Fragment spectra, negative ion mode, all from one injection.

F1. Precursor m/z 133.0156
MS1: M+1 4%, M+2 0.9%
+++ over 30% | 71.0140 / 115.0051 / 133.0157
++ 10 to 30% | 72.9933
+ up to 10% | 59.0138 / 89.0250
Tentative composition C5HN4O-. A better scan would help confirm this. It comes off at 10.2 min. Energy setting: 53.

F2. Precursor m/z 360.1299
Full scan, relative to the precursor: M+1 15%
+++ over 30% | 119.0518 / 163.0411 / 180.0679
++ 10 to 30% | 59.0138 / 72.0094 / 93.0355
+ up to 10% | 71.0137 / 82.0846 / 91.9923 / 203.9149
Mass differences fit C6H12O6 to 180.0679. Low-mass fragments fit 72.0094 C2H2NO2-, 71.0137 C3H3O2-, 59.0138 C2H3O2-. Formula: undetermined. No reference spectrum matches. It comes off at 9.9 min. Energy setting: 53.

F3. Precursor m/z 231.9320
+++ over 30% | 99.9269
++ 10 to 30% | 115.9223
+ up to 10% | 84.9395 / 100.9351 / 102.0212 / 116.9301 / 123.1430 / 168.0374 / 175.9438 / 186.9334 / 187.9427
Likely inorganic or metal-containing ion. It comes off at 10.0 min. Energy setting: 53.

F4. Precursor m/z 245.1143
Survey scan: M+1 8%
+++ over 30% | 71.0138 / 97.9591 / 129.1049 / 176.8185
Tentative composition C10H17N2O5-. Much of the strong signal is not assigned to this ion. It comes off at 10.0 min. Energy setting: 53.

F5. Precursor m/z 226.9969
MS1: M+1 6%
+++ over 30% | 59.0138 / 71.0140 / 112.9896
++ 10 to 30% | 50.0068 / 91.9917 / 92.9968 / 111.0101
Reads as magnesium adduct ion (MgC8H8O4Cl-). It comes off at 10.2 min. Energy setting: 53.

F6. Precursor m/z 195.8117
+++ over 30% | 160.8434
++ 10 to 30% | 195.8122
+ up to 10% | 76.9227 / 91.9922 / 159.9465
Likely inorganic or metal-containing ion. It comes off at 10.1 min. Energy setting: 53.

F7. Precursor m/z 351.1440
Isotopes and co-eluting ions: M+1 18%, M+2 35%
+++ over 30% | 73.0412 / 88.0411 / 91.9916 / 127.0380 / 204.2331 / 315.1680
C13H24ClN4O5-; most likely C13H24N4O5 as [M+Cl]-. No structure assigned. A better scan would help confirm this. It comes off at 10.2 min. Energy setting: 53.
Peak formulas, by exact mass: 315.1680 C13H23N4O5-; 127.0380 C4H5N3O2-•; 91.9916 C2H3ClNO-; 88.0411 C3H6NO2-; 73.0412 C2H5N2O-

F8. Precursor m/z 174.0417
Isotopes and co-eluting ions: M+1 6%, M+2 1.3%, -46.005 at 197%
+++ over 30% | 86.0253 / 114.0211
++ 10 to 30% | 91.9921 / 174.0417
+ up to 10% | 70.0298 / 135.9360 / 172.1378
Mass differences fit C2H4O2 to 114.0211. Low-mass fragments fit 86.0253 C3H4NO2-. Formula: undetermined. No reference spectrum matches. It comes off at 10.1 min. Energy setting: 53.

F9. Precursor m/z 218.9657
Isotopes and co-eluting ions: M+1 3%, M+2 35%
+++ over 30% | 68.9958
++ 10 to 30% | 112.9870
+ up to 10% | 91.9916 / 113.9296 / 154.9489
C3H2ClF6O2-; most likely C3H2F6O2 as [M+Cl]-. No structure assigned. It comes off at 9.9 min. Energy setting: 53.
Chance of each structure for C3H2F6O2 [M+Cl]-: 1,1,1,3,3,3-hexafluoropropane-2,2-diol, OC(O)(C(F)(F)F)C(F)(F)F, p=0.57; not listed, p=0.43
Peak formulas, by exact mass: 68.9958 CF3-

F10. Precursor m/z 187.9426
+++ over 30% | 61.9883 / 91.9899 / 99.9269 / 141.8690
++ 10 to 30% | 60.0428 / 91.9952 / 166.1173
Likely inorganic or metal-containing ion. It comes off at 10.1 min. Energy setting: 53.

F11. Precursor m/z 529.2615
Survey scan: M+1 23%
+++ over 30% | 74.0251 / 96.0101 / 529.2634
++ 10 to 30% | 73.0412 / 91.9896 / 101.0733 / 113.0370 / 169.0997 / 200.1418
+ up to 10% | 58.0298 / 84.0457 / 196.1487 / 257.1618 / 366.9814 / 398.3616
Low-mass fragments fit 84.0457 C4H6NO-, 74.0251 C2H4NO2-, 73.0412 C2H5N2O-, 58.0298 C2H4NO-. Often a marker: 74.0251 (glycinate); isomers are possible. Formula: undetermined. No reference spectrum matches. It comes off at 9.9 min. Energy setting: 53.

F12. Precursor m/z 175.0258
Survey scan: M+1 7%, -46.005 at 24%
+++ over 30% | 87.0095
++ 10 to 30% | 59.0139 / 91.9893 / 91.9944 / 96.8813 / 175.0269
Tentative composition C7H3N4O2-. May be an in-source fragment. Much of the strong signal is not assigned to this ion. It comes off at 10.2 min. Energy setting: 53.

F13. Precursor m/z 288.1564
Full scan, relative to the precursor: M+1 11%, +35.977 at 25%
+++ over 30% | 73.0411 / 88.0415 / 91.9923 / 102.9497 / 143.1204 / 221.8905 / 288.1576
Ion formula C12H22N3O5-; adduct and structure open. A better scan would help confirm this. It comes off at 9.9 min. Energy setting: 53.

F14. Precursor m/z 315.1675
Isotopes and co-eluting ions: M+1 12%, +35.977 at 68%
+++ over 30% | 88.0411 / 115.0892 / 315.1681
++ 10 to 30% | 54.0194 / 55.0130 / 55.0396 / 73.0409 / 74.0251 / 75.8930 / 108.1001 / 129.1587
Ion formula C13H23N4O5-; adduct and structure open. A better scan would help confirm this. It comes off at 10.2 min. Energy setting: 53.

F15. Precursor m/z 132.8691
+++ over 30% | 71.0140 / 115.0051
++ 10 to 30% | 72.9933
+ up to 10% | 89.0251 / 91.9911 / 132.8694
Formula: undetermined. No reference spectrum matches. The spectrum may be mixed. It comes off at 10.2 min. Energy setting: 53.

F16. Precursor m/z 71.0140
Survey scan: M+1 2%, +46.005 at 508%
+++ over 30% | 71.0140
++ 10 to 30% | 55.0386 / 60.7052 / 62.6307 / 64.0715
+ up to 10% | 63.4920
Ion formula C3H3O2-; adduct and structure open. Another ion of the same compound would help confirm this. It comes off at 9.9 min. Energy setting: 53.

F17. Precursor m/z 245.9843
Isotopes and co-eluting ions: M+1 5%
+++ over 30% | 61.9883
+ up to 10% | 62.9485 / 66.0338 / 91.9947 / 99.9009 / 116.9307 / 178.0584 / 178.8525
Formula candidates: C4H9NO7PS- (score 0.31, explains 42%). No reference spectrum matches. It comes off at 10.1 min. Energy setting: 53.

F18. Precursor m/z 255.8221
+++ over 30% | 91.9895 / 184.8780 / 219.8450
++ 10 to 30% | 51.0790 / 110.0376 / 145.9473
Likely inorganic or metal-containing ion. A better scan would help confirm this. It comes off at 10.2 min. Energy setting: 53.

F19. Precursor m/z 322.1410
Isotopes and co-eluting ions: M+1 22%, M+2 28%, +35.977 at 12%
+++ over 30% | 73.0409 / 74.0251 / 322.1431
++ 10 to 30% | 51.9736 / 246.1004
C15H20N3O5-; most likely C15H21N3O5 as [M-H]-. No structure assigned. A better scan would help confirm this. It comes off at 9.9 min. Energy setting: 53.
Chance of each structure for C15H21N3O5 [M-H]-: Thr-Phe-Gly, CC(O)C(N)C(=O)NC(Cc1ccccc1)C(=O)NCC(=O)O, p=0.15; Gly-Phe-Thr, CC(O)C(NC(=O)C(Cc1ccccc1)NC(=O)CN)C(=O)O, p=0.12; not listed, p=0.73
Peak formulas, by exact mass: 322.1431 C15H20N3O5- (precursor); 246.1004 C13H14N2O3-•; 74.0251 C2H4NO2-; 73.0409 C2H5N2O-

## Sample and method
Acquired on: Thermo Q Exactive Orbitrap
Study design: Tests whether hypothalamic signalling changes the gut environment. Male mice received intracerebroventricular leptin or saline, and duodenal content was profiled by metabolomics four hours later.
Run type: pooled QC
This injection: chromatography: HILIC; Merck SeQuant ZIC-HILIC (150 x 2.1 mm, 5 µm); treatment group: Quality Control; material: Duodenum; sample source: Quality Control
Dataset: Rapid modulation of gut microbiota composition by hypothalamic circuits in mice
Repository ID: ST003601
